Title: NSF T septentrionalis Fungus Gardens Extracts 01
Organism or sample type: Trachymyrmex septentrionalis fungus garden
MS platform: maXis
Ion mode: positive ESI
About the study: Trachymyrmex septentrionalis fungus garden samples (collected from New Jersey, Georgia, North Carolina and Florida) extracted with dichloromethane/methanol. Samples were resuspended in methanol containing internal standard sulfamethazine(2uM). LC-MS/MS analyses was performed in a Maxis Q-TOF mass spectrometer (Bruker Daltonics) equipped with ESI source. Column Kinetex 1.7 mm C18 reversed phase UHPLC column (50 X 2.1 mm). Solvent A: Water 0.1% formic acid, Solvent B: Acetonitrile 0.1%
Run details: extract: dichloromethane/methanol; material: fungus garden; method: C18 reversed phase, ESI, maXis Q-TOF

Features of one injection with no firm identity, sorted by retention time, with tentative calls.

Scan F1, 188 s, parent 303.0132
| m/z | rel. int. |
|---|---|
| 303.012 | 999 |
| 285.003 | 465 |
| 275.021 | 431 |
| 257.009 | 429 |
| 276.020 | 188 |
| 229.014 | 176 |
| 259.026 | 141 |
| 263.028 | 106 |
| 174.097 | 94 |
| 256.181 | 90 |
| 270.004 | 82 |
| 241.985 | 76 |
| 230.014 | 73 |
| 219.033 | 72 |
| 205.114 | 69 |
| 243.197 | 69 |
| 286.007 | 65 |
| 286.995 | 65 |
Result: Tentatively Ellagic acid, O=c1oc2c(O)c(O)cc3c(=O)oc4c(O)c(O)cc1c4c23 (C14H6O8, [M+H]+).

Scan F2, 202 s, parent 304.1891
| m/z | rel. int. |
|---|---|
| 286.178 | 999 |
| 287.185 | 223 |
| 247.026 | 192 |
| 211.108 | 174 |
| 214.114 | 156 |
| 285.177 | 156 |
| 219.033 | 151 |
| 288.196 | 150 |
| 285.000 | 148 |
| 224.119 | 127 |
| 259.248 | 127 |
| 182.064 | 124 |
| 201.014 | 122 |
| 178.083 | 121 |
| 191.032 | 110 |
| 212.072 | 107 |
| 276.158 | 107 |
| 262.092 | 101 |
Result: Best ion formula, uncertain: C18H26NO3+. A better scan would help confirm this.

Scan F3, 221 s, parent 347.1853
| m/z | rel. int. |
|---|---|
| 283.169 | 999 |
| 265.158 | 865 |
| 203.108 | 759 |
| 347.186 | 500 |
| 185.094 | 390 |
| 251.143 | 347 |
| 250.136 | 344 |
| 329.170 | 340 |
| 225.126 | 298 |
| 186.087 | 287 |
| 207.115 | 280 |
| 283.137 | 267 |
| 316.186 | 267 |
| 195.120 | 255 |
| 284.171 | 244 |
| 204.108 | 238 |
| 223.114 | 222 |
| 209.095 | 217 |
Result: C20H27O5+; most likely C20H26O5 as [M+H]+. No structure assigned.

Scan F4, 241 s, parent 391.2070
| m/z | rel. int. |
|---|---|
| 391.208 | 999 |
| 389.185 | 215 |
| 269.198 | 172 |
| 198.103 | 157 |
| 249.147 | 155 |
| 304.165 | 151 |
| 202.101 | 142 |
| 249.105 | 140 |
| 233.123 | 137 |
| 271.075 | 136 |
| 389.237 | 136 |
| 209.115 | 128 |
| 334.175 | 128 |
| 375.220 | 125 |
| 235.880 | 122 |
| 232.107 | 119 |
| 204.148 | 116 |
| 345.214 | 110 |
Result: Best ion formula, uncertain: C20H32NaO6+. A better scan would help confirm this.

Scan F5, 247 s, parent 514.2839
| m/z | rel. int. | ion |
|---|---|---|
| 335.237 | 999 | C24H31O+ |
| 336.240 | 180 |  |
| 253.159 | 177 | C18H21O+ |
| 353.242 | 153 |  |
| 317.231 | 151 |  |
| 208.065 | 139 | C7H14NO4S+ |
| 211.148 | 138 | C16H19+ |
| 460.243 | 110 |  |
| 235.157 | 99 |  |
| 341.874 | 86 |  |
| 308.951 | 85 |  |
| 293.198 | 80 |  |
| 406.118 | 78 |  |
| 351.231 | 77 | C24H31O2+ |
| 369.245 | 75 | C21H37O3S+ |
| 280.147 | 72 |  |
| 299.200 | 72 | C20H27O2+ |
| 412.953 | 71 |  |
Result: The ion is C26H44NO7S+.
Possible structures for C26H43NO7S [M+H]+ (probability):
- 7-oxo-taurodeoxycholate, CC(CCC(=O)NCCS(=O)(=O)O)C1CCC2C3C(=O)CC4CC(O)CCC4(C)C3CC(O)C12C 11%
- CC(CCC(=O)NCCS(=O)(=O)O)C1CCC2C3C(O)CC4CC(=O)CCC4(C)C3CC(O)C12C 3%
- not listed 86%

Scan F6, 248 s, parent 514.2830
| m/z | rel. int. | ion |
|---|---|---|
| 335.235 | 999 | C24H31O+ |
| 353.251 | 395 | C21H37O2S+ |
| 253.156 | 288 |  |
| 336.239 | 231 |  |
| 354.247 | 218 |  |
| 227.147 | 182 | C13H23OS+ |
| 211.147 | 165 |  |
| 460.253 | 162 | C26H38NO4S+ |
| 208.064 | 135 | C7H14NO4S+ |
| 317.227 | 132 | C24H29+ |
| 279.169 | 112 |  |
| 266.201 | 109 | C20H26+• |
| 277.204 | 105 | C17H27NO2+• |
| 392.197 | 92 |  |
| 461.252 | 82 |  |
| 237.162 | 79 |  |
| 209.069 | 77 |  |
| 307.245 | 76 | C20H35S+ |
Result: C26H44NO7S+; most likely C26H43NO7S as [M+H]+. No structure assigned.
Possible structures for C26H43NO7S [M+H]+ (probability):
- 7-oxo-taurodeoxycholate, CC(CCC(=O)NCCS(=O)(=O)O)C1CCC2C3C(=O)CC4CC(O)CCC4(C)C3CC(O)C12C 49%
- CC(C=CC(=O)NCCS(=O)(=O)O)C1CCC2C3C(O)C(O)C4CC(O)CCC4(C)C3CCC12C 4%
- not listed 47%

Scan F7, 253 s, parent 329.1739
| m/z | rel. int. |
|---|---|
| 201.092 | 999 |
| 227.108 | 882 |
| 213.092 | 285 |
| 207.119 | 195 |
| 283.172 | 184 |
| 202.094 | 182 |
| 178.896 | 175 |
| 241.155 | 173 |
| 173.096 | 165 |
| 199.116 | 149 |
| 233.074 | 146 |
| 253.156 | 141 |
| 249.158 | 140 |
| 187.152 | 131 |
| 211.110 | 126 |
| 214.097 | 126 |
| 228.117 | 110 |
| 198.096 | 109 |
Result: C20H25O4+; most likely C20H24O4 as [M+H]+. No structure assigned.

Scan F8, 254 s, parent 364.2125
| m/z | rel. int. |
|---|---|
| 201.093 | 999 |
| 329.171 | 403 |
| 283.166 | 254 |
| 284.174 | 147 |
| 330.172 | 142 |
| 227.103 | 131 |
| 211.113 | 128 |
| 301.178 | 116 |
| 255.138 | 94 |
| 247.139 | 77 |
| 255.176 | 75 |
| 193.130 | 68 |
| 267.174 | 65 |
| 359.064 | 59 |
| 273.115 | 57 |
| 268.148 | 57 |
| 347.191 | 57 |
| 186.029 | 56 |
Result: Best ion formula, uncertain: C20H30NO5+. Some main peaks are unassigned, so the spectrum may be mixed.

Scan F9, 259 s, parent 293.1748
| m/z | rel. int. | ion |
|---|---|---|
| 247.169 | 999 | C16H23O2+ |
| 229.159 | 775 | C16H21O+ |
| 211.147 | 457 |  |
| 201.163 | 355 | C15H21+ |
| 230.162 | 256 |  |
| 187.151 | 205 |  |
| 219.135 | 149 |  |
| 172.121 | 138 |  |
| 215.144 | 125 |  |
| 248.180 | 125 |  |
| 191.111 | 112 |  |
| 246.086 | 110 |  |
| 212.154 | 101 |  |
| 220.175 | 100 |  |
| 275.162 | 98 |  |
| 205.159 | 95 | C14H21O+ |
| 217.129 | 85 |  |
| 219.174 | 79 | C15H23O+ |
Result: The ion is C17H25O4+. A better scan would help confirm this.

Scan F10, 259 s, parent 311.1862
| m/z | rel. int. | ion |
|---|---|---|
| 247.169 | 999 | C16H23O2+ |
| 229.159 | 467 | C16H21O+ |
| 248.173 | 391 |  |
| 211.149 | 333 |  |
| 201.165 | 193 |  |
| 230.162 | 134 |  |
| 217.121 | 126 | C14H17O2+ |
| 205.156 | 121 |  |
| 196.120 | 105 |  |
| 169.103 | 98 |  |
| 215.141 | 94 |  |
| 174.126 | 93 |  |
| 220.178 | 91 |  |
| 212.148 | 90 |  |
| 177.127 | 80 | C12H17O+ |
| 219.127 | 76 |  |
| 220.104 | 74 |  |
| 187.146 | 73 |  |
Result: Best ion formula, uncertain: C17H27O5+. Another ion of the same compound would help confirm this.

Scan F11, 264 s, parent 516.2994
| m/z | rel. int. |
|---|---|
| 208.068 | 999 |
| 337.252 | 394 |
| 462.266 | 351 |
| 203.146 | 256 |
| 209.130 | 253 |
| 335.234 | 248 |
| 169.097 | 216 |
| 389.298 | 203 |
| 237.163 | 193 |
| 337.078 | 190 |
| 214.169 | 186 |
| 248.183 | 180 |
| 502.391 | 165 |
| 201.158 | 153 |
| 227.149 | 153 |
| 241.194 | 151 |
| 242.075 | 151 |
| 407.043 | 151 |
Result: The ion is C26H46NO7S+. A better scan would help confirm this.

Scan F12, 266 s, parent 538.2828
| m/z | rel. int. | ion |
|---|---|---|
| 484.251 | 999 |  |
| 413.267 | 556 | C24H38NaO4+ |
| 431.275 | 372 | C24H40NaO5+ |
| 377.252 | 347 |  |
| 337.252 | 329 |  |
| 486.252 | 318 |  |
| 395.258 | 311 | C21H40NaO3S+ |
| 502.260 | 273 |  |
| 378.250 | 240 | C18H36NO7+ |
| 377.196 | 229 | C16H34NaO6S+ |
| 359.241 | 198 |  |
| 429.251 | 188 |  |
| 317.056 | 178 |  |
| 309.075 | 166 |  |
| 415.271 | 166 |  |
| 363.214 | 164 |  |
| 519.182 | 164 |  |
| 405.294 | 156 |  |
Result: Best ion formula, uncertain: C26H45NNaO7S+. A better scan would help confirm this.

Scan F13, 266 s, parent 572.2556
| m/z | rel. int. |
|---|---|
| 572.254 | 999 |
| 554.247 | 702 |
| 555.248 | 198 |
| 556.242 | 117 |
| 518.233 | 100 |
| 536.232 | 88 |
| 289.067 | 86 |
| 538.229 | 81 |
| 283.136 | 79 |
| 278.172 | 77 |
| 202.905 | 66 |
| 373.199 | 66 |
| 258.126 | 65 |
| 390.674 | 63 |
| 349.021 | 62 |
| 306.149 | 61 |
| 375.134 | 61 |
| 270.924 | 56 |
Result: Ranked ion formulas (unconfirmed): C30H36F2N3O6+ 0.10.

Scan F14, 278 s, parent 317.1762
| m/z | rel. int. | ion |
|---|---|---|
| 189.091 | 999 | C12H13O2+ |
| 227.143 | 491 | C16H19O+ |
| 209.131 | 416 | C16H17+ |
| 195.119 | 411 |  |
| 317.177 | 335 | C19H25O4+ precursor |
| 181.101 | 231 | C14H13+ |
| 215.106 | 206 | C14H15O2+ |
| 256.093 | 198 |  |
| 236.169 | 181 |  |
| 233.166 | 174 |  |
| 201.094 | 170 |  |
| 237.172 | 163 |  |
| 190.094 | 138 |  |
| 171.077 | 135 |  |
| 187.064 | 128 |  |
| 255.130 | 122 |  |
| 270.152 | 120 |  |
| 178.080 | 115 |  |
Result: Best ion formula, uncertain: C19H25O4+. A better scan would help confirm this.

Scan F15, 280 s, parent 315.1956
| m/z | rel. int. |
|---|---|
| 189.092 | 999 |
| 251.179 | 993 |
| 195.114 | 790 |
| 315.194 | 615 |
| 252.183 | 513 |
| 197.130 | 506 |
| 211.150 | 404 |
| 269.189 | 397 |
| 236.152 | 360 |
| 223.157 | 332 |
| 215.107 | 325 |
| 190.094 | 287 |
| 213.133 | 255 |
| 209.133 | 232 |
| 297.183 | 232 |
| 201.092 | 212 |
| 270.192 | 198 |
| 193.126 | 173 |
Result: The ion is C20H27O3+. Some main peaks are unassigned, so the spectrum may be mixed.

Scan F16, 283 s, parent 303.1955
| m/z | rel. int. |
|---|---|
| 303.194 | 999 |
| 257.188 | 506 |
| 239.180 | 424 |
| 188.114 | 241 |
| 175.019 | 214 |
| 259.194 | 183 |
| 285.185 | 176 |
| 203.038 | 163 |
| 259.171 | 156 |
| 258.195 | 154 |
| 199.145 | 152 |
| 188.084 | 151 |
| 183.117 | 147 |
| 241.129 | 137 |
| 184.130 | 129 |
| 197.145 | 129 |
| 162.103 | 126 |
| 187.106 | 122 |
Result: The ion is C19H27O3+.

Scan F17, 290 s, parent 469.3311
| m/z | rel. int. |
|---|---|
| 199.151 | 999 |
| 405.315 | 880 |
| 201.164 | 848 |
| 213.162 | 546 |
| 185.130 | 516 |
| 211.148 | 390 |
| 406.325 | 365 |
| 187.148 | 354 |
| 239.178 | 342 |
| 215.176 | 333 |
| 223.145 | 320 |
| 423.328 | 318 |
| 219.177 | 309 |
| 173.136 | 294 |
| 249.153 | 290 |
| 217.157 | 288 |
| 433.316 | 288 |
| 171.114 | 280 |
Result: Best ion formula, uncertain: C30H45O4+. A better scan would help confirm this.

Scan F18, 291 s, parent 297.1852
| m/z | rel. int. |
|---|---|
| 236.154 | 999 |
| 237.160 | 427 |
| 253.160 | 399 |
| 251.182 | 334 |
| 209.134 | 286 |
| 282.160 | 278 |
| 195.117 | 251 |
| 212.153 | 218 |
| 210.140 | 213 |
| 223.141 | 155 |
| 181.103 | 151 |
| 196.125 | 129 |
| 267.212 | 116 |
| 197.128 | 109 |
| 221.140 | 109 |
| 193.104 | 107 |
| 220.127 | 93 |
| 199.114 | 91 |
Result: Best ion formula, uncertain: C20H25O2+. Another ion of the same compound would help confirm this.

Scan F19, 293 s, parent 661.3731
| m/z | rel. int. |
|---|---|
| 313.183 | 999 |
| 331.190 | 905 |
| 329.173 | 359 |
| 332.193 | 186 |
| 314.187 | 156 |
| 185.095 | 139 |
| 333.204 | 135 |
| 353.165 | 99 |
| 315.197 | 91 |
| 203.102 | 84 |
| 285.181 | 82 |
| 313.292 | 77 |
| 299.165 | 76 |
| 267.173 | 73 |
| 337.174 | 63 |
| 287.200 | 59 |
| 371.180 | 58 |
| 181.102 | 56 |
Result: The ion is C40H53O8+. A better scan would help confirm this.

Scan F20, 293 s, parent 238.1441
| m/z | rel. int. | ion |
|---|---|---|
| 178.122 | 999 | C11H16NO+ |
| 179.127 | 211 |  |
| 238.142 | 156 | C13H20NO3+ precursor |
| 217.113 | 42 |  |
| 180.129 | 41 |  |
| 206.115 | 33 |  |
| 207.036 | 23 |  |
Result: C13H20NO3+; most likely C13H19NO3 as [M+H]+. No structure assigned. A better scan would help confirm this.

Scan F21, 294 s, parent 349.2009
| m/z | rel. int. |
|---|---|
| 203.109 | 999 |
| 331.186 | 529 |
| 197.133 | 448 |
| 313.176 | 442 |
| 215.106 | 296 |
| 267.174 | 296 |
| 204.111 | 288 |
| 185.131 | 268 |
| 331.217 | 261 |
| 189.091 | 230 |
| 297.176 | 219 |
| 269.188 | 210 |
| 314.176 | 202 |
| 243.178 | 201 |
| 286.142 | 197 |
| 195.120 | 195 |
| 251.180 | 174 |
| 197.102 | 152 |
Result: C20H29O5+; most likely C20H28O5 as [M+H]+. No structure assigned. Some main peaks are unassigned, so the spectrum may be mixed.

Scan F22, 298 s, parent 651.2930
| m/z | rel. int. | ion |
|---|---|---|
| 337.141 | 999 | C19H22NaO4+ |
| 338.141 | 269 |  |
| 315.161 | 159 |  |
| 316.166 | 105 | C19H24O4+• |
| 337.103 | 91 | C18H18NaO5+ |
| 355.148 | 82 | C28H19+ |
| 405.045 | 50 |  |
| 335.225 | 37 |  |
| 318.283 | 37 |  |
| 211.147 | 35 |  |
| 445.088 | 35 |  |
| 188.081 | 35 |  |
| 315.195 | 34 |  |
| 385.194 | 34 |  |
| 209.084 | 32 |  |
| 534.327 | 32 |  |
| 324.111 | 31 |  |
| 463.670 | 31 |  |
Result: Best ion formula, uncertain: C38H44NaO8+. A better scan would help confirm this.

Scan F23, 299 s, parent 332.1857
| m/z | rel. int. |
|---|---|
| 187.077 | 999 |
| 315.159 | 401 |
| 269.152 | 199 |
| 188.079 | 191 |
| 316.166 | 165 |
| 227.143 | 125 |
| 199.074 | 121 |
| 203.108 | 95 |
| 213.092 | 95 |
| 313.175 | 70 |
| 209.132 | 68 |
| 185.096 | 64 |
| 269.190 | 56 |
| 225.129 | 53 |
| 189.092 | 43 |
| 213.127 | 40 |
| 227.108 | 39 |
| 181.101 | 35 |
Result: C19H26NO4+; most likely C19H22O4 as [M+NH4]+. No structure assigned.

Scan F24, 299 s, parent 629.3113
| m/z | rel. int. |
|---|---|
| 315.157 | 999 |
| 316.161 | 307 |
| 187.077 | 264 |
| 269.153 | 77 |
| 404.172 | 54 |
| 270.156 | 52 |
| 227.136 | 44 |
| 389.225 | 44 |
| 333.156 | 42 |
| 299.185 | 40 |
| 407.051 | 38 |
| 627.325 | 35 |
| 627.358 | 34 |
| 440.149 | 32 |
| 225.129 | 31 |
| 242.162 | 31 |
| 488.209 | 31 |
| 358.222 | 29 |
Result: Best ion formula, uncertain: C38H45O8+. Another ion of the same compound would help confirm this.

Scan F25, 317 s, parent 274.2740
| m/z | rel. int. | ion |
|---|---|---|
| 274.272 | 999 | C16H36NO2+ precursor |
| 256.263 | 233 | C16H34NO+ |
| 230.248 | 41 | C14H32NO+ |
| 212.237 | 33 | C14H30N+ |
| 257.271 | 32 |  |
| 228.975 | 26 |  |
| 217.160 | 26 |  |
| 272.208 | 25 |  |
| 190.120 | 25 |  |
| 237.947 | 24 |  |
| 182.107 | 22 |  |
| 256.120 | 20 |  |
| 245.986 | 18 |  |
Result: C16H36NO2+; most likely C16H35NO2 as [M+H]+. No structure assigned. A better scan would help confirm this.
